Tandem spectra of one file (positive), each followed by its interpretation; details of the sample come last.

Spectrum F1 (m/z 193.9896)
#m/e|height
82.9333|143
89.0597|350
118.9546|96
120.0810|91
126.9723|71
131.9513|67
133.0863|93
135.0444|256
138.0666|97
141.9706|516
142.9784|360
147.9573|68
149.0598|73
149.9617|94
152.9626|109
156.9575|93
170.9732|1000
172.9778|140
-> Reads as inorganic or metal-containing ion. Retention time: 564 s.

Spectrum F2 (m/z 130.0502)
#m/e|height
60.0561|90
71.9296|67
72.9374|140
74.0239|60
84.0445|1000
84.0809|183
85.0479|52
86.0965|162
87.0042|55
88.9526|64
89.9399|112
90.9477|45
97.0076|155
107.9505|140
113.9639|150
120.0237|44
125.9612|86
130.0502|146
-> Ion C5H8NO3+, likely [M+H]+ of C5H7NO3; structure open. Retention time: 568 s.

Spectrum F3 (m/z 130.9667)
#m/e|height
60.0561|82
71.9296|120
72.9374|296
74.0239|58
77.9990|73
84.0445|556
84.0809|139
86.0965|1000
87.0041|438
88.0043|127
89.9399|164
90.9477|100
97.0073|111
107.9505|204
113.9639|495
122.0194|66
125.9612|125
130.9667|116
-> Probably not a sample metabolite as such: iron adduct ion, FeC2H5NO2+. Retention time: 568 s.

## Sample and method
This injection: blank or medium control
Repository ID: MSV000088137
